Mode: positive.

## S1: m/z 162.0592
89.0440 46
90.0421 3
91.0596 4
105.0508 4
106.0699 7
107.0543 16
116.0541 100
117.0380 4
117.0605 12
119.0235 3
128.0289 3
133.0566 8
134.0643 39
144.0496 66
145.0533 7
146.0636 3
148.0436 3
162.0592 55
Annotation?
Best ion formula, uncertain: C6H12NO2S+. A better scan would help confirm this. tR 156 s.
Peaks: 89.0440 C4H9S+ loss of C2H3NO2; 91.0596 C4H11S+ loss of C2HNO2; 106.0699 C4H12NS+ loss of C2O2; 107.0543 C4H11OS+ loss of C2HNO; 116.0541 C5H10NS+ loss of CH2O2; 134.0643 C5H12NOS+ loss of CO; 144.0496 C6H10NOS+ loss of H2O; 162.0592 C6H12NO2S+ precursor

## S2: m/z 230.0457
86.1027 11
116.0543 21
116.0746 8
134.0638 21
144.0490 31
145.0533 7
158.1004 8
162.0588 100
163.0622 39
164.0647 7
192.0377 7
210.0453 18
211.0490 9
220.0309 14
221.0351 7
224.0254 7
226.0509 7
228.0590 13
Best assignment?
Best ion formula, uncertain: C10H9NNaO4+. This ion alone may not settle the call. Some main peaks are unassigned, so the spectrum may be mixed. tR 157 s.

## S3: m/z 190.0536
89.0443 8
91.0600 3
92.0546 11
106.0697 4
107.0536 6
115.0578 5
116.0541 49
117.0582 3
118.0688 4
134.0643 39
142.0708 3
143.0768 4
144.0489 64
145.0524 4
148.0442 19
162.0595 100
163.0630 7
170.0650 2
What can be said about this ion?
Reads as metal adduct ion. tR 157 s.

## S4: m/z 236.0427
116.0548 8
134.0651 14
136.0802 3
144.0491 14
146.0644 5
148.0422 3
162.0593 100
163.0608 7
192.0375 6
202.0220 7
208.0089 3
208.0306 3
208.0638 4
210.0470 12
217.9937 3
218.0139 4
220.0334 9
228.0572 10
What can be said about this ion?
Formula candidates: C8H14NO3S2+ 0.19. tR 158 s.

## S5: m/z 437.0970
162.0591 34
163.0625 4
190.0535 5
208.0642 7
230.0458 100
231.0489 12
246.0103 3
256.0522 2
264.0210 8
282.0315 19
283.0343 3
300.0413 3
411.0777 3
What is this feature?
Best ion formula, uncertain: C20H18N2NaO8+. tR 158 s.

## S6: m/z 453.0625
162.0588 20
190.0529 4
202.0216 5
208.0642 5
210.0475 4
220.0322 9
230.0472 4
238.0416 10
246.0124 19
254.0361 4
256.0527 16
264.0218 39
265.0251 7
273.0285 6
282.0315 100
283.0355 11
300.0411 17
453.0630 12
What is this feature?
Formula candidates: C18H17N2O10S+ 0.25. tR 161 s.

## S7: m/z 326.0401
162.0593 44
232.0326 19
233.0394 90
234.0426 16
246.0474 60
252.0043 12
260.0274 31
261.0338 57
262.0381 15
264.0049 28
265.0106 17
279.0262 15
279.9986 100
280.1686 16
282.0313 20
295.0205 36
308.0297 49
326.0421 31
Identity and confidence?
Likely Urothion, CSc1c(C(O)CO)sc2nc3nc(N)[nH]c(=O)c3nc12 (C11H11N5O3S2, [M+H]+). tR 164 s.
Structure candidates for C11H11N5O3S2 [M+H]+, most likely first: Urothion, CSc1c(C(O)CO)sc2nc3nc(N)[nH]c(=O)c3nc12 (0.80); not listed (0.20)
Peaks: 279.9986 C9H6N5O2S2+ loss of C2H6O; 308.0297 C11H10N5O2S2+ loss of H2O; 326.0421 C11H12N5O3S2+ precursor

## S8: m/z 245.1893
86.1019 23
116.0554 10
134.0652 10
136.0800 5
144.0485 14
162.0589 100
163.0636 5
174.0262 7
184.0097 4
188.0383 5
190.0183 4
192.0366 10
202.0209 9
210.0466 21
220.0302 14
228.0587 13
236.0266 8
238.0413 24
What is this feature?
Best ion formula, uncertain: C12H25N2O3+. A better scan would help confirm this. Some main peaks are unassigned, so the spectrum may be mixed. tR 165 s.

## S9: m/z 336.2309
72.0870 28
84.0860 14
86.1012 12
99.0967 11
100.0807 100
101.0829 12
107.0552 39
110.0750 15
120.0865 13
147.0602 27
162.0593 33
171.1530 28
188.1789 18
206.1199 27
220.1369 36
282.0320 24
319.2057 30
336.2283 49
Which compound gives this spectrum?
Best ion formula, uncertain: C18H30N3O3+. A better scan would help confirm this. Some main peaks are unassigned, so the spectrum may be mixed. tR 166 s.

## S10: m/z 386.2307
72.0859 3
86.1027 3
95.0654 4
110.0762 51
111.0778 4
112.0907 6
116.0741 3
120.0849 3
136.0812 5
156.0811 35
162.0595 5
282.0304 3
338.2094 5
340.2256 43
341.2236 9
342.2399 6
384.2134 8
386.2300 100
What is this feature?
Best ion formula, uncertain: C18H32N3O6+. A better scan would help confirm this. tR 166 s.
Peaks: 156.0811 C11H10N+; 338.2094 C17H28N3O4+ loss of CH4O2; 340.2256 C17H30N3O4+ loss of CH2O2; 342.2399 C17H32N3O4+ loss of CO2; 386.2300 C18H32N3O6+ precursor

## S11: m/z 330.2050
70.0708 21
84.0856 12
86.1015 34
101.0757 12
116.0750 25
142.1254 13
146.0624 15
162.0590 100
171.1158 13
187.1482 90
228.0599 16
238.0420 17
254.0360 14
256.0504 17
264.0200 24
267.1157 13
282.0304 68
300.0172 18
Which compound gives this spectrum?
Best ion formula, uncertain: C15H28N3O5+. A better scan would help confirm this. Some main peaks are unassigned, so the spectrum may be mixed. tR 168 s.

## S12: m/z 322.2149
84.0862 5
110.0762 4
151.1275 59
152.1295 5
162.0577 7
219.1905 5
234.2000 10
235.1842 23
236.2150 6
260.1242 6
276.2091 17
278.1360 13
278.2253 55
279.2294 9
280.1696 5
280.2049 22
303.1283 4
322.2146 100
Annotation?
Losses from the precursor: C2H2O to 280.2049, CO2 to 278.2253, CH2O2 to 276.2091. tR 169 s.

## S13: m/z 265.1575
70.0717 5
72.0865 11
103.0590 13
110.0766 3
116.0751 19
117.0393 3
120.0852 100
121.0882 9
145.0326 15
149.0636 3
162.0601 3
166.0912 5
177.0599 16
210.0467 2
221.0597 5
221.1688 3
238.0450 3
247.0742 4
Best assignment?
Ion C14H21N2O3+, likely [M+H]+ of C14H20N2O3; structure open. Some main peaks are unassigned, so the spectrum may be mixed. tR 169 s.

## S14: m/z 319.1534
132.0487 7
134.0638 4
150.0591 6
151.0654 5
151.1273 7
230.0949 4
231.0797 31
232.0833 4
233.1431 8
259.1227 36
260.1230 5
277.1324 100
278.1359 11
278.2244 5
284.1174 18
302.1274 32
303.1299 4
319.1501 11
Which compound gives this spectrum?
Best ion formula, uncertain: C14H19N6O3+. A better scan would help confirm this. tR 170 s.
Peaks: 230.0949 C12H12N3O2+ loss of C2H7N3O; 231.0797 C12H11N2O3+ loss of C2H8N4; 233.1431 C12H17N4O+ loss of C2H2N2O2; 259.1227 C13H15N4O2+ loss of CH4N2O; 277.1324 C13H17N4O3+ loss of CH2N2; 284.1174 C14H14N5O2+ loss of H2O + NH3; 302.1274 C14H16N5O3+ loss of NH3; 319.1501 C14H19N6O3+ precursor

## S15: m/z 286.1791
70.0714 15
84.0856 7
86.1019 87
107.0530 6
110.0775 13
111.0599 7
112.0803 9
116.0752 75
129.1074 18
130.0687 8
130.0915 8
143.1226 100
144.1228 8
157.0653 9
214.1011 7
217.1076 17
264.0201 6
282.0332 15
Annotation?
Ion C13H24N3O4+, likely [M+H]+ of C13H23N3O4; structure open. Some main peaks are unassigned, so the spectrum may be mixed. tR 171 s.

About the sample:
Organism or sample type: Mus musculus
Mass spectrometer: impact
Preparation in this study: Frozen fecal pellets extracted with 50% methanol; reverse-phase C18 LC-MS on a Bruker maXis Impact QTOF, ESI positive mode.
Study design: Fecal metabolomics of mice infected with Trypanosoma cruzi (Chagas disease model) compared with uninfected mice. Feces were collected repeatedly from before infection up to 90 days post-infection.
Health: Chagas disease (infected)
Time: day 0 post-infection
Latitude and longitude as deposited: 32.84 N, 117.26 W
Treatment: Trypanosoma cruzi infection (CL+Luc)
Infection phase: pre
Method: LC-MS C18 positive ESI, maXis Impact
Extract: 50% methanol
Material: feces
Keywords: Chagas, fecal, Trypanosoma cruzi
